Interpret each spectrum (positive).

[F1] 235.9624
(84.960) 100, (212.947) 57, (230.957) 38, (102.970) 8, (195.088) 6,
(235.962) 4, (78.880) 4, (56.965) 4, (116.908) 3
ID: Likely inorganic or metal-containing ion. Observed at 24.5 min.

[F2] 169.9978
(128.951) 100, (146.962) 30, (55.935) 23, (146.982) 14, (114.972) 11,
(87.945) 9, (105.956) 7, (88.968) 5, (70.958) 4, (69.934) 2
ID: Likely inorganic or metal-containing ion. Observed at 24.3 min.

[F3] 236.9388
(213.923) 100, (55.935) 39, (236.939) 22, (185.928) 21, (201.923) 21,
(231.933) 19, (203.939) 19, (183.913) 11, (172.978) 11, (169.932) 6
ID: Likely inorganic or metal-containing ion. Observed at 25.0 min.

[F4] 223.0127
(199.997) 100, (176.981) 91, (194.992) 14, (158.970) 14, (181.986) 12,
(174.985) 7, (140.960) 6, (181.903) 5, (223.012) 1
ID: Likely metal adduct ion. Observed at 25.0 min.

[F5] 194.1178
(194.118) 100 (C11H16NO2+ precursor), (135.044) 64 (C8H7O2+ loss of C3H9N), (107.049) 19 (C7H7O+ loss of C4H9NO), (58.066) 16 (C3H8N+), (170.973) 11,
(111.969) 10, (129.980) 8, (130.017) 8, (70.942) 6, (88.953) 6
ID: Best ion formula, uncertain: C11H16NO2+. The call may need more than this one scan. Observed at 24.5 min.
Ranked candidates for C11H15NO2 [M+H]+: 20% Butyl 4-aminobenzoate, CCCCOC(=O)c1ccc(N)cc1 | 3% pentyl pyridine-4-carboxylate, CCCCCOC(=O)c1ccncc1 | 77% none of these

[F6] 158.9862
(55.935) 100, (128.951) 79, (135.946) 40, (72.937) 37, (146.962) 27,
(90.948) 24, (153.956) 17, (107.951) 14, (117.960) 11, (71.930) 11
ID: Likely inorganic or metal-containing ion. Observed at 24.3 min.

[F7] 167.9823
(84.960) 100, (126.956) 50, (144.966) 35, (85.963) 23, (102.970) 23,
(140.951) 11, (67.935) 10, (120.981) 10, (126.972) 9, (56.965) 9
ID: Likely inorganic or metal-containing ion. Observed at 24.4 min.

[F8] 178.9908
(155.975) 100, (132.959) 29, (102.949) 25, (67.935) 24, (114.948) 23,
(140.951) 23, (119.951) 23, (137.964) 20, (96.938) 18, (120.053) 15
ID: Likely inorganic or metal-containing ion. Observed at 24.3 min.

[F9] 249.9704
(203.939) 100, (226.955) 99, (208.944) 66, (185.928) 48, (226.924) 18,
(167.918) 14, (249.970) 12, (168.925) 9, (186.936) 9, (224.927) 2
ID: Likely inorganic or metal-containing ion. Observed at 24.3 min.

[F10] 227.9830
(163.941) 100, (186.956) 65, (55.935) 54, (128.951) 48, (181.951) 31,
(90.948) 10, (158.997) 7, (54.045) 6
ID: Likely inorganic or metal-containing ion. Observed at 24.6 min.

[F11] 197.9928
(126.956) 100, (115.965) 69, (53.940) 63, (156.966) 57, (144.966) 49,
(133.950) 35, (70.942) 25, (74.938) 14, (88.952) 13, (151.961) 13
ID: Likely inorganic or metal-containing ion. Observed at 24.5 min.

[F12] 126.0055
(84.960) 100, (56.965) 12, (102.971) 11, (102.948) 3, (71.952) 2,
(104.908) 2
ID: Likely inorganic or metal-containing ion. Observed at 24.6 min.

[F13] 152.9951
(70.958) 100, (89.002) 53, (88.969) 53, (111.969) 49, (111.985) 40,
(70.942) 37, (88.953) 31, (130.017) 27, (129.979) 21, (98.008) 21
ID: Likely inorganic or metal-containing ion. Observed at 24.6 min.

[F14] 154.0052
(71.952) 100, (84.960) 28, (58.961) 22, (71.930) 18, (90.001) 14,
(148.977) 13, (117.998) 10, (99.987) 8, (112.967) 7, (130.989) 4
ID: Likely inorganic or metal-containing ion. Observed at 24.5 min.

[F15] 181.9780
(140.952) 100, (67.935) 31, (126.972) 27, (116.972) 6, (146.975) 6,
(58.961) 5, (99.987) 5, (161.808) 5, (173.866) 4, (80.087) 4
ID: Likely inorganic or metal-containing ion. Observed at 24.3 min.

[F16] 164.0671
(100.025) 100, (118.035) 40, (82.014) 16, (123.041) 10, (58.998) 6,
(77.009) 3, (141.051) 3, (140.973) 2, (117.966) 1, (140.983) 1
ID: Reads as magnesium adduct ion (MgC6H10N3O+). Observed at 24.9 min.

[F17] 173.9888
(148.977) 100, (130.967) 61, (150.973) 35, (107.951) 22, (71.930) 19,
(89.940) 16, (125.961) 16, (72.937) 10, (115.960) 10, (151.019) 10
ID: Likely inorganic or metal-containing ion. Observed at 24.5 min.

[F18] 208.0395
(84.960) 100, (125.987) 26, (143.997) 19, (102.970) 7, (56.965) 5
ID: Likely inorganic or metal-containing ion. Observed at 24.5 min.

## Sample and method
Listed for the study as a whole: Eurotium cristatum, Cladosporium tenuissimum, Penicillium sp., Penicillium oxalicum
Method: Q Exactive
Treatment: EGCG bioconversion by fungus
Medium: tea-based medium
Data set: 15 fungal isolates bioconversion EGCG
Keywords: flavan-3-ol B-ring fission analogues, Fuzhuan brick tea, dark teas, solid-state fermentation system, fungi, inclusion complexation
Accession: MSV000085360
